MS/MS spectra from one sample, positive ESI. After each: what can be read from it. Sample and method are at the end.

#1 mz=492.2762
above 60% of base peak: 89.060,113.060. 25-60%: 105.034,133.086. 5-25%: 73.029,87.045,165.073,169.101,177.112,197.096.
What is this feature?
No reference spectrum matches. No confident formula. Low-mass fragments fit 113.060 C6H9O2+, 89.060 C4H9O2+, 87.045 C4H7O2+. Possible markers: 89.060 (polyethylene glycol unit). tR 12.1 min.

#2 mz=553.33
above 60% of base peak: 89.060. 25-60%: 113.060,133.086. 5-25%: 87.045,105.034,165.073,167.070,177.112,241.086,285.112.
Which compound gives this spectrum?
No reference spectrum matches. No confident formula. Low-mass fragments fit 113.060 C6H9O2+, 89.060 C4H9O2+, 87.045 C4H7O2+. Possible markers: 89.060 (polyethylene glycol unit). tR 11.7 min.

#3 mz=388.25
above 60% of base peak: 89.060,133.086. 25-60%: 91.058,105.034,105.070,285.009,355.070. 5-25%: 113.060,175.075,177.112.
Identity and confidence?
Probably not a sample metabolite as such: magnesium adduct ion, MgC14H37N4O5Na+. tR 11.8 min.

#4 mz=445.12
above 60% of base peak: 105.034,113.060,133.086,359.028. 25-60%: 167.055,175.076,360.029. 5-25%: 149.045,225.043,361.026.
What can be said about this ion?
Reads as siloxane background ion. tR 11.8 min.

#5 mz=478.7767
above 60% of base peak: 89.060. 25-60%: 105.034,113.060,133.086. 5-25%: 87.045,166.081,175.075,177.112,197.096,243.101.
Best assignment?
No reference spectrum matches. No confident formula. Low-mass fragments fit 113.060 C6H9O2+, 89.060 C4H9O2+, 87.045 C4H7O2+. Possible markers: 89.060 (polyethylene glycol unit). tR 11.9 min.

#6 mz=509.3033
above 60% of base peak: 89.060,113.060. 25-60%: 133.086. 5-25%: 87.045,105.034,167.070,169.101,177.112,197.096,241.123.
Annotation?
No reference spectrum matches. No confident formula. Low-mass fragments fit 113.060 C6H9O2+, 89.060 C4H9O2+, 87.045 C4H7O2+. Possible markers: 89.060 (polyethylene glycol unit). tR 12.0 min.

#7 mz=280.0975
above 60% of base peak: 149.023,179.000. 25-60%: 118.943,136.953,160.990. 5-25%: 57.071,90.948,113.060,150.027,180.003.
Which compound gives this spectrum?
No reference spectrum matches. No confident formula. Low-mass fragments fit 113.060 C6H9O2+, 57.071 C4H9+. tR 12.1 min.

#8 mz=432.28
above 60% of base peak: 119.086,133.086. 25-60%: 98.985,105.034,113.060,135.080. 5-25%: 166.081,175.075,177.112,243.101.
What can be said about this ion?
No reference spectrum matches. No confident formula. Low-mass fragments fit 119.086 C9H11+, 113.060 C6H9O2+. tR 11.7 min.

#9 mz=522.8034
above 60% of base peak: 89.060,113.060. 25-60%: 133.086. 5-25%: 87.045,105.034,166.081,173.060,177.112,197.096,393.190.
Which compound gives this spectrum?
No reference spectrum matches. No confident formula. Low-mass fragments fit 113.060 C6H9O2+, 89.060 C4H9O2+, 87.045 C4H7O2+. Possible markers: 89.060 (polyethylene glycol unit). tR 12.0 min.

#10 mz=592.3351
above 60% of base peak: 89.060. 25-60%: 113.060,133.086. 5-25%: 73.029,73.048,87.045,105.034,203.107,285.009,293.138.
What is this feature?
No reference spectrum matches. No confident formula. Low-mass fragments fit 113.060 C6H9O2+, 89.060 C4H9O2+, 87.045 C4H7O2+. Possible markers: 89.060 (polyethylene glycol unit). tR 11.7 min.

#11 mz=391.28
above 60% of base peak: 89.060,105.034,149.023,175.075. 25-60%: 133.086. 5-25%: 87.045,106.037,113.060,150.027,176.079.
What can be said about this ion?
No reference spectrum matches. No confident formula. Low-mass fragments fit 113.060 C6H9O2+, 89.060 C4H9O2+, 87.045 C4H7O2+. Possible markers: 89.060 (polyethylene glycol unit). tR 11.7 min.

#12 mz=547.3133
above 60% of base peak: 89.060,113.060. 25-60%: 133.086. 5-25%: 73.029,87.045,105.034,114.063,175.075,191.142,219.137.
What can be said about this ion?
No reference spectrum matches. No confident formula. Low-mass fragments fit 113.060 C6H9O2+, 89.060 C4H9O2+, 87.045 C4H7O2+. Possible markers: 89.060 (polyethylene glycol unit). tR 12.0 min.

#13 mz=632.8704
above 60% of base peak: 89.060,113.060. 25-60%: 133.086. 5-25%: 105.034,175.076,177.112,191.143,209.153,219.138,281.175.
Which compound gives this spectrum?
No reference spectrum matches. No confident formula. Low-mass fragments fit 113.060 C6H9O2+, 89.060 C4H9O2+. Possible markers: 89.060 (polyethylene glycol unit). tR 12.1 min.

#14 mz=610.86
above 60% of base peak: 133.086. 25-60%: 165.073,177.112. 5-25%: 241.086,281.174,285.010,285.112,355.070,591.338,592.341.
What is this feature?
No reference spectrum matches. No confident formula. tR 11.8 min.

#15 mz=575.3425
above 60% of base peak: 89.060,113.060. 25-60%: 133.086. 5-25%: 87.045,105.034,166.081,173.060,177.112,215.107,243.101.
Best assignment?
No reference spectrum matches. No confident formula. Low-mass fragments fit 113.060 C6H9O2+, 89.060 C4H9O2+, 87.045 C4H7O2+. Possible markers: 89.060 (polyethylene glycol unit). tR 12.0 min.

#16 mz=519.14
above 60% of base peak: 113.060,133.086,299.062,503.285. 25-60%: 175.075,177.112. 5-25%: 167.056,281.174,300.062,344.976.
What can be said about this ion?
Reads as siloxane background ion. A better scan would help confirm this. tR 11.9 min.

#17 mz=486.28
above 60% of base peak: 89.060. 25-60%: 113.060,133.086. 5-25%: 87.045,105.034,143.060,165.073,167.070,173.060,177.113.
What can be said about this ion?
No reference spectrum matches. No confident formula. Low-mass fragments fit 113.060 C6H9O2+, 89.060 C4H9O2+, 87.045 C4H7O2+. Possible markers: 89.060 (polyethylene glycol unit). tR 11.7 min.

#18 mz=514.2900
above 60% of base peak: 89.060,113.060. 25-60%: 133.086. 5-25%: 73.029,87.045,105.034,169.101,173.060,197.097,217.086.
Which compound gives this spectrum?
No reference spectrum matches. No confident formula. Low-mass fragments fit 113.060 C6H9O2+, 89.060 C4H9O2+, 87.045 C4H7O2+. Possible markers: 89.060 (polyethylene glycol unit). tR 12.1 min.

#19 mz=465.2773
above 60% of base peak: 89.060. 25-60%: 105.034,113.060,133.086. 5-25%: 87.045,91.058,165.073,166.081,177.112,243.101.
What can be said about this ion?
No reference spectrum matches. No confident formula. Low-mass fragments fit 113.060 C6H9O2+, 89.060 C4H9O2+, 87.045 C4H7O2+. Possible markers: 89.060 (polyethylene glycol unit). tR 12.1 min.

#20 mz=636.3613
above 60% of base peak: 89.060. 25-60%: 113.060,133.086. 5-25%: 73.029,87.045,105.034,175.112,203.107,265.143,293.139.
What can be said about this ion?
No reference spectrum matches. No confident formula. Low-mass fragments fit 113.060 C6H9O2+, 89.060 C4H9O2+, 87.045 C4H7O2+. Possible markers: 89.060 (polyethylene glycol unit). tR 11.8 min.

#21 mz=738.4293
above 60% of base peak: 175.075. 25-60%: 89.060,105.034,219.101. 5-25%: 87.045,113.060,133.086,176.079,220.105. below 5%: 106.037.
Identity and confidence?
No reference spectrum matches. No confident formula. Low-mass fragments fit 113.060 C6H9O2+, 89.060 C4H9O2+, 87.045 C4H7O2+. Possible markers: 89.060 (polyethylene glycol unit). tR 11.7 min.

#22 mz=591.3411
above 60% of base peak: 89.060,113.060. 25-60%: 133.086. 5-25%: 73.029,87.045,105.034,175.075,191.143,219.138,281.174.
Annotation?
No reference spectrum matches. No confident formula. Low-mass fragments fit 113.060 C6H9O2+, 89.060 C4H9O2+, 87.045 C4H7O2+. Possible markers: 89.060 (polyethylene glycol unit). tR 12.1 min.

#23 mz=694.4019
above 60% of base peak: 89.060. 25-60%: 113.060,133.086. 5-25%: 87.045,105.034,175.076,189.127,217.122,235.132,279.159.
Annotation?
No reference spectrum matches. No confident formula. Low-mass fragments fit 113.060 C6H9O2+, 89.060 C4H9O2+, 87.045 C4H7O2+. Possible markers: 89.060 (polyethylene glycol unit). tR 11.8 min.

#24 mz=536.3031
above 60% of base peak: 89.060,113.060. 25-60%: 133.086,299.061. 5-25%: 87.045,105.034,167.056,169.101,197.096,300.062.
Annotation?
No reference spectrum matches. No confident formula. Low-mass fragments fit 113.060 C6H9O2+, 89.060 C4H9O2+, 87.045 C4H7O2+. Possible markers: 89.060 (polyethylene glycol unit). tR 12.1 min.

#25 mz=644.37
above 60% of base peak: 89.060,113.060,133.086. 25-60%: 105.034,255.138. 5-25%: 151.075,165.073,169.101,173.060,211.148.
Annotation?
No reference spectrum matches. No confident formula. Low-mass fragments fit 113.060 C6H9O2+, 89.060 C4H9O2+. Possible markers: 89.060 (polyethylene glycol unit). tR 11.9 min.

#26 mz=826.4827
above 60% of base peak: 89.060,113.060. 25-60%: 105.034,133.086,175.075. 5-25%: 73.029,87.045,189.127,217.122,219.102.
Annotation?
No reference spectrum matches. No confident formula. Low-mass fragments fit 113.060 C6H9O2+, 89.060 C4H9O2+, 87.045 C4H7O2+. Possible markers: 89.060 (polyethylene glycol unit). tR 11.9 min.

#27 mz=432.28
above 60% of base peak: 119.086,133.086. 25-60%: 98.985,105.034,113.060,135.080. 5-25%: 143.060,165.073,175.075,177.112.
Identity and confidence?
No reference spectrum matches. No confident formula. Low-mass fragments fit 119.086 C9H11+, 113.060 C6H9O2+. tR 11.9 min.

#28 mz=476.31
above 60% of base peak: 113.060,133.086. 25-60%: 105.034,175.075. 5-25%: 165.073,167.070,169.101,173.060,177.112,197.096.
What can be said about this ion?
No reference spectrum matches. No confident formula. Low-mass fragments fit 113.060 C6H9O2+. tR 12.0 min.

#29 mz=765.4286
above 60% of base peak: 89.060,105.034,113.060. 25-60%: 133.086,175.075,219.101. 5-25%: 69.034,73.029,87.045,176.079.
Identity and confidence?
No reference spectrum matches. No confident formula. Low-mass fragments fit 113.060 C6H9O2+, 89.060 C4H9O2+, 87.045 C4H7O2+. Possible markers: 89.060 (polyethylene glycol unit). tR 11.7 min.

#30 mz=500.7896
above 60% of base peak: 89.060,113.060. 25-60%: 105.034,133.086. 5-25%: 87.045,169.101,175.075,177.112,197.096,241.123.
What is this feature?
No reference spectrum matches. No confident formula. Low-mass fragments fit 113.060 C6H9O2+, 89.060 C4H9O2+, 87.045 C4H7O2+. Possible markers: 89.060 (polyethylene glycol unit). tR 12.0 min.

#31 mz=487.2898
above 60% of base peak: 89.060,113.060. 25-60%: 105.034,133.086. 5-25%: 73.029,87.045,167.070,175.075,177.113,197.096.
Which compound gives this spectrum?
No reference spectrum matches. No confident formula. Low-mass fragments fit 113.060 C6H9O2+, 89.060 C4H9O2+, 87.045 C4H7O2+. Possible markers: 89.060 (polyethylene glycol unit). tR 12.0 min.

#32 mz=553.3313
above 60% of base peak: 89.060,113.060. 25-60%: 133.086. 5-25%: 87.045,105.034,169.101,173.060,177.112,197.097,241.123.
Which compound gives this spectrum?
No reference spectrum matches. No confident formula. Low-mass fragments fit 113.060 C6H9O2+, 89.060 C4H9O2+, 87.045 C4H7O2+. Possible markers: 89.060 (polyethylene glycol unit). tR 12.1 min.

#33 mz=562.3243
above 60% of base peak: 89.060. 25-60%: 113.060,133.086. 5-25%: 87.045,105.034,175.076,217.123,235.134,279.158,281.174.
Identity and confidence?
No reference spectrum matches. No confident formula. Low-mass fragments fit 113.060 C6H9O2+, 89.060 C4H9O2+, 87.045 C4H7O2+. Possible markers: 89.060 (polyethylene glycol unit). tR 11.8 min.

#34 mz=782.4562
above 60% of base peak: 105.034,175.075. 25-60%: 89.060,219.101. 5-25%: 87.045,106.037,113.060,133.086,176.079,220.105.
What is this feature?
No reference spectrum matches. No confident formula. Low-mass fragments fit 113.060 C6H9O2+, 89.060 C4H9O2+, 87.045 C4H7O2+. Possible markers: 89.060 (polyethylene glycol unit). tR 11.7 min.

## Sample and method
Source: Theonella swinhoei
Instrument: Q Exactive
Study design: Extracts of Theonella swinhoei (white chemotype) sponges from Israel and Japan were analysed by LC-MS to study production of theonellamide peptides. Runs cover whole sponge, separated cell fractions and different extraction or acquisition settings.
Preparation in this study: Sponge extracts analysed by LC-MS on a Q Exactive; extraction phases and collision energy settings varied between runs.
Dataset: Theonella swinhoei (white chemotype)
